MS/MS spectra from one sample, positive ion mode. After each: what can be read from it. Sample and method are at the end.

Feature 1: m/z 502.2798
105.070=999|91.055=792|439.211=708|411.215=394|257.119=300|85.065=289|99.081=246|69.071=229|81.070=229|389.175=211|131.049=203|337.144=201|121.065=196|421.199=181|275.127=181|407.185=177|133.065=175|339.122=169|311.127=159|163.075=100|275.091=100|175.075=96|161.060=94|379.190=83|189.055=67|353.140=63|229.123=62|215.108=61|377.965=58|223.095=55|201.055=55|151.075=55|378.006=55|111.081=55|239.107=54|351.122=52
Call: Ion formula probably C28H40NO7+. tR 4.9 min.
Peak assignments: 69.071: C5H9+; 81.070: C6H9+; 85.065: C5H9O+; 91.055: C7H7+; 99.081: C6H11O+; 105.070: C8H9+; 111.081: C7H11O+; 121.065: C8H9O+; 131.049: C9H7O+; 133.065: C9H9O+; 151.075: C9H11O2+; 161.060: C10H9O2+; 163.075: C10H11O2+; 175.075: C11H11O2+; 189.055: C11H9O3+; 201.055: C12H9O3+; 215.108: C14H15O2+; 229.123: C15H17O2+; 239.107: C16H15O2+; 257.119: C16H17O3+; 275.091: C15H15O5+; 389.175: C25H25O4+; 407.185: C25H27O5+ (loss of C3H13NO2)

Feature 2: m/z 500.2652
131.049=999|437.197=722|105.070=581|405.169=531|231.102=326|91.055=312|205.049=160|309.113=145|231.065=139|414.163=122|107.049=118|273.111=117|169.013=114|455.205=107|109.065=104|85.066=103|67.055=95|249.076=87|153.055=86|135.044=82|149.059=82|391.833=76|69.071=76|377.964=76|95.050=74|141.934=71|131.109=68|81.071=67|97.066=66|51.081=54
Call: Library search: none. Formula candidates: C28H38NO7+ (score 0.41, explains 77%). Small ions: 107.049 C7H7O+, 105.070 C8H9+, 97.066 C6H9O+, 95.050 C6H7O+, 91.055 C7H7+, 85.066 C5H9O+, 81.071 C6H9+, 69.071 C5H9+, 67.055 C5H7+. tR 5.0 min.

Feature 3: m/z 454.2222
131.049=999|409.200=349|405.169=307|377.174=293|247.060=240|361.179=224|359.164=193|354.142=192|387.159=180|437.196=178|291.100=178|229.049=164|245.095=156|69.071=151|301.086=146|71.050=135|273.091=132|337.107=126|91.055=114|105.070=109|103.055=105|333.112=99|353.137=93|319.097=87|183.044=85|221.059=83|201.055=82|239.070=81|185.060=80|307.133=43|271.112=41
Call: Ion formula probably C26H32NO6+. tR 5.0 min.

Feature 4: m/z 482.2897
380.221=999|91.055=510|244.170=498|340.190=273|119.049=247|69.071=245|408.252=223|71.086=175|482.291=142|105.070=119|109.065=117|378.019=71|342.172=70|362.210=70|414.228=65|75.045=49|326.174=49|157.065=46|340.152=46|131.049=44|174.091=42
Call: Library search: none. No confident formula. Small ions: 109.065 C7H9O+, 105.070 C8H9+, 91.055 C7H7+, 71.086 C5H11+, 69.071 C5H9+. tR 5.0 min.

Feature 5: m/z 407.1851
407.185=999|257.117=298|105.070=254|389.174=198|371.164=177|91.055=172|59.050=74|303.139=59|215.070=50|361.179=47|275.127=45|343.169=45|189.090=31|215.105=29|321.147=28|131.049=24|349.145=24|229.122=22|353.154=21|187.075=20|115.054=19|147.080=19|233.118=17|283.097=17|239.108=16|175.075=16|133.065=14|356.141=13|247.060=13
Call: Ion formula probably C25H27O5+. tR 5.0 min.

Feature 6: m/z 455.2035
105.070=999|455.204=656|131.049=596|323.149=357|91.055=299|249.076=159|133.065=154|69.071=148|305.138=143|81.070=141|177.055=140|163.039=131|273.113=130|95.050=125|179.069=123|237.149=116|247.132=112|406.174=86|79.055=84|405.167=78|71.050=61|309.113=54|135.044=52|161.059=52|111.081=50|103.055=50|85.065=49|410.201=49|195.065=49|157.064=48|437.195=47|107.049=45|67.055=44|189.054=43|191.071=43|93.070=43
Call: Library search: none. No confident formula. Small ions: 111.081 C7H11O+, 105.070 C8H9+, 95.050 C6H7O+, 91.055 C7H7+, 81.070 C6H9+, 79.055 C6H7+, 71.050 C4H7O+, 69.071 C5H9+. tR 5.0 min.

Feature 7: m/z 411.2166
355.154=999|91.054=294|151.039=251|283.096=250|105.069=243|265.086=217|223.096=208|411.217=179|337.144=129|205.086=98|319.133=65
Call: Likely formula C25H30O5 ([M+H]+, ion C25H31O5+). tR 5.0 min.

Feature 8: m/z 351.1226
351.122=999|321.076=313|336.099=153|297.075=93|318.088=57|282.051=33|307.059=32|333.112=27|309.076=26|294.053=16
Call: Likely formula C21H18O5 ([M+H]+, ion C21H19O5+). tR 5.0 min.

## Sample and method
Organism or sample type: Secamone ligustrifolia
MS platform: Q Exactive
Sample: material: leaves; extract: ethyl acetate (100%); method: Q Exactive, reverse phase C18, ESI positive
Data set: sdiv ecometabolomics toydataset
Keywords: ecometabolomics
